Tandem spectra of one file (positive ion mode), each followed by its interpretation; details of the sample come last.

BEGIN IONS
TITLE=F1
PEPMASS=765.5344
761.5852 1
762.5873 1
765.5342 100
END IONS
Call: Tentative composition C38H78NaO13+. This ion alone may not settle the call. Eluted at 421 s.

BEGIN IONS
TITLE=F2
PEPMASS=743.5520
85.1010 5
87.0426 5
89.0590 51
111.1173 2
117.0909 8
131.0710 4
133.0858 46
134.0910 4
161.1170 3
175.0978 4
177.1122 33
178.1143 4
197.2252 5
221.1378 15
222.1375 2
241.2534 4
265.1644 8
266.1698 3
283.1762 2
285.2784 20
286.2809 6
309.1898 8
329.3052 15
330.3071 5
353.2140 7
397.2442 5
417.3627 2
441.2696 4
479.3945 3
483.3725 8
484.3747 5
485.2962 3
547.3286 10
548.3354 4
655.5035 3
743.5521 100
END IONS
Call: Likely formula C38H78O13 ([M+H]+, ion C38H79O13+). Estimated probability 0.81. Eluted at 420 s.
Possible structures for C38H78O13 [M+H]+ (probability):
CCCCCCCCCCCCCCOCCOCCOCCOCCOCCOCCOCCOCCOCCOCCOCCOCCO (0.46)
none of these (0.54)
Fragment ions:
m/z 85.1010 C6H13+
m/z 89.0590 C4H9O2+
m/z 111.1173 C8H15+
m/z 117.0909 C6H13O2+
m/z 133.0858 C6H13O3+
m/z 161.1170 C8H17O3+
m/z 177.1122 C8H17O4+
m/z 197.2252 C14H29+
m/z 221.1378 C10H21O5+
m/z 265.1644 C12H25O6+
m/z 285.2784 C18H37O2+
m/z 309.1898 C14H29O7+
m/z 329.3052 C20H41O3+
m/z 441.2696 C20H41O10+
m/z 479.3945 C26H55O7+
m/z 485.2962 C22H45O11+
m/z 547.3286 C24H51O13+
m/z 743.5521 C38H79O13+ (precursor)

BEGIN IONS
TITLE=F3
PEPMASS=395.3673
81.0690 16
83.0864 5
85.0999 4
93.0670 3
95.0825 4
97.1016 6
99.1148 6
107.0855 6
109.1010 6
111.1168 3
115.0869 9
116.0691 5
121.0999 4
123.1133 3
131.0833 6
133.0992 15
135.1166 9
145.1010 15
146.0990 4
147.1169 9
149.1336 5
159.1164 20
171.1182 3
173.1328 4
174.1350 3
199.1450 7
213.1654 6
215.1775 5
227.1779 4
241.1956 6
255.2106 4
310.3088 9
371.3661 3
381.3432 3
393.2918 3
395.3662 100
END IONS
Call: Ion formula C29H47+; adduct and structure open. This scan alone may not settle the call. Eluted at 414 s.

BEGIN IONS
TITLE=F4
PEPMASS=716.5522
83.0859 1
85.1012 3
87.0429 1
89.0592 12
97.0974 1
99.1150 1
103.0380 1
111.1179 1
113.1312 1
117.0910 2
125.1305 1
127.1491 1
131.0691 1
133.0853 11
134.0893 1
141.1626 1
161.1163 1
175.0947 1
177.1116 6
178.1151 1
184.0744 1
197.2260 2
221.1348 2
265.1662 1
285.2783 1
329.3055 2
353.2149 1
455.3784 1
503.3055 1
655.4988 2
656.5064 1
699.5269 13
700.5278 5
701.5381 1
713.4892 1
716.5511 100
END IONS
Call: Likely formula C36H74O12 ([M+NH4]+, ion C36H78NO12+). Estimated probability 0.94. Eluted at 421 s.
Possible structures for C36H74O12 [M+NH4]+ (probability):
CCCCCCCCCCCCCCOCCOCCOCCOCCOCCOCCOCCOCCOCCOCCOCCO (0.45)
none of these (0.55)
Fragment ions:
m/z 83.0859 C6H11+
m/z 85.1012 C6H13+
m/z 87.0429 C4H7O2+
m/z 89.0592 C4H9O2+
m/z 103.0380 C4H7O3+
m/z 113.1312 C8H17+
m/z 117.0910 C6H13O2+
m/z 131.0691 C6H11O3+
m/z 133.0853 C6H13O3+
m/z 141.1626 C10H21+
m/z 161.1163 C8H17O3+
m/z 177.1116 C8H17O4+
m/z 184.0744 C12H10NO+
m/z 197.2260 C14H29+
m/z 285.2783 C18H37O2+
m/z 329.3055 C20H41O3+
m/z 353.2149 C16H33O8+
m/z 503.3055 C22H47O12+
m/z 655.4988 C34H71O11+
m/z 716.5511 C36H78NO12+ (precursor)

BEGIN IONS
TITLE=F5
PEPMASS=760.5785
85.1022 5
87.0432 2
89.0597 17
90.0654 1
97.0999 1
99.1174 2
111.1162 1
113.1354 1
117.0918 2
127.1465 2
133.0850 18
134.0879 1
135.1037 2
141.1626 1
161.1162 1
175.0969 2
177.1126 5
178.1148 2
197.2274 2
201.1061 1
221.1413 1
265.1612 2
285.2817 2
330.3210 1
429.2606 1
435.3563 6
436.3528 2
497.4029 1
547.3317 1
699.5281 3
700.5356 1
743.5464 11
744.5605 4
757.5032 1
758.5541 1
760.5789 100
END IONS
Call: Tentative composition C38H82NO13+. This scan alone may not settle the call. Estimated probability 0.77. Eluted at 420 s.
Fragment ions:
m/z 87.0432 C4H7O2+
m/z 89.0597 C4H9O2+
m/z 99.1174 C7H15+
m/z 111.1162 C8H15+
m/z 133.0850 C6H13O3+
m/z 141.1626 C10H21+
m/z 161.1162 C8H17O3+
m/z 175.0969 C8H15O4+
m/z 177.1126 C8H17O4+
m/z 547.3317 C24H51O13+
m/z 743.5464 C38H79O13+
m/z 760.5789 C38H82NO13+ (precursor)

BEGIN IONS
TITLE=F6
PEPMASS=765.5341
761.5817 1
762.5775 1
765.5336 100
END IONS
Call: Tentative composition C38H78NaO13+. This ion alone may not settle the call. Eluted at 419 s.

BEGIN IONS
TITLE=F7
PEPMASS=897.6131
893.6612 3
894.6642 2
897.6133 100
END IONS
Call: Tentative composition C44H90NaO16+. This ion alone may not settle the call. Eluted at 417 s.

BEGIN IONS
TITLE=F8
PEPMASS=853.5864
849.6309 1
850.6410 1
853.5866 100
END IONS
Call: Tentative composition C42H86NaO15+. This ion alone may not settle the call. Eluted at 418 s.

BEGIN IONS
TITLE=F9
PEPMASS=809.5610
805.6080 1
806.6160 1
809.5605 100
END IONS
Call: Tentative composition C40H82NaO14+. This ion alone may not settle the call. Eluted at 418 s.

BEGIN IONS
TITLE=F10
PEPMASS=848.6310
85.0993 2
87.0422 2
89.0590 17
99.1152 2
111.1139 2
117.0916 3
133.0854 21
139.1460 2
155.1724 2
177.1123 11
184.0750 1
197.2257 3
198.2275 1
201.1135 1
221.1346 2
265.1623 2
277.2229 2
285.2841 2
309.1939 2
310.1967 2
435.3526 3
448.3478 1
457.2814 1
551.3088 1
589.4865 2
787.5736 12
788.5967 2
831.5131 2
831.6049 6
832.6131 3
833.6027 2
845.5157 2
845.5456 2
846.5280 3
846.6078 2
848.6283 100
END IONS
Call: Likely formula C42H86O15 ([M+NH4]+, ion C42H90NO15+). Class: Organooxygen compounds. Estimated probability 0.77. Eluted at 419 s.
Possible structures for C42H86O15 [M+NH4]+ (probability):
CCCCCCCCCCCCCCOCCOCCOCCOCCOCCOCCOCCOCCOCCOCCOCCOCCOCCOCCO (0.38)
none of these (0.62)
Fragment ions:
m/z 89.0590 C4H9O2+
m/z 117.0916 C6H13O2+
m/z 133.0854 C6H13O3+
m/z 177.1123 C8H17O4+
m/z 184.0750 C12H10NO+
m/z 197.2257 C14H29+
m/z 787.5736 C40H83O14+
m/z 831.6049 C42H87O15+
m/z 848.6283 C42H90NO15+ (precursor)

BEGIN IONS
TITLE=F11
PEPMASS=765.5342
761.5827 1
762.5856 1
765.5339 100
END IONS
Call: Tentative composition C38H78NaO13+. This ion alone may not settle the call. Eluted at 420 s.

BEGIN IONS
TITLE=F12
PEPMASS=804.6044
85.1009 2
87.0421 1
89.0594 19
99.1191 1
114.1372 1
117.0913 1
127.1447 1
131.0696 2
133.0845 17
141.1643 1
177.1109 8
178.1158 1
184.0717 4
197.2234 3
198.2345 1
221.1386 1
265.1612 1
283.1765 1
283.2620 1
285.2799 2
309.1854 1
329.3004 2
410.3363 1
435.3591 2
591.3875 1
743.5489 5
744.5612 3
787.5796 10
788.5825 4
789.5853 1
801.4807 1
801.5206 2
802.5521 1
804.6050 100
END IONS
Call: Likely formula C40H82O14 ([M+NH4]+, ion C40H86NO14+). Estimated probability 0.75. Eluted at 420 s.
Possible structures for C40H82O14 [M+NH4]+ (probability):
CCCCCCCCCCCCCCOCCOCCOCCOCCOCCOCCOCCOCCOCCOCCOCCOCCOCCO (0.32)
none of these (0.68)
Fragment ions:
m/z 85.1009 C6H13+
m/z 89.0594 C4H9O2+
m/z 117.0913 C6H13O2+
m/z 131.0696 C6H11O3+
m/z 141.1643 C10H21+
m/z 177.1109 C8H17O4+
m/z 184.0717 C9H12O4+•
m/z 221.1386 C10H21O5+
m/z 283.2620 C18H35O2+
m/z 309.1854 C21H25O2+
m/z 435.3591 C31H47O+
m/z 743.5489 C38H79O13+
m/z 804.6050 C40H86NO14+ (precursor)

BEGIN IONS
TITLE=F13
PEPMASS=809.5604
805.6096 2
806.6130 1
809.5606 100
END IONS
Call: Tentative composition C40H82NaO14+. This ion alone may not settle the call. Eluted at 419 s.

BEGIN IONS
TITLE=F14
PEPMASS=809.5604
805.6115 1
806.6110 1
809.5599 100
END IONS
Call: Tentative composition C40H82NaO14+. This ion alone may not settle the call. Eluted at 420 s.

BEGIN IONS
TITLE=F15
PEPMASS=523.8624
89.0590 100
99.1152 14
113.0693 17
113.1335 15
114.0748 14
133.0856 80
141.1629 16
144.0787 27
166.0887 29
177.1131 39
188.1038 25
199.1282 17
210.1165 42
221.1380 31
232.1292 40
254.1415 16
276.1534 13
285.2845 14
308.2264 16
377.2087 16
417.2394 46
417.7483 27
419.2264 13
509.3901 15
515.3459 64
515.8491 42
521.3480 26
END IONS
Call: Fragments with one fitting formula: 141.1629 C10H21+, 133.0856 C6H13O3+, 89.0590 C4H9O2+. Commonly read as 133.0856 (polyethylene glycol unit), 89.0590 (polyethylene glycol unit), though other structures fit. Eluted at 414 s.

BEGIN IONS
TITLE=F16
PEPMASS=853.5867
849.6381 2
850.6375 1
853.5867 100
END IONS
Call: Tentative composition C42H86NaO15+. This ion alone may not settle the call. Eluted at 418 s.
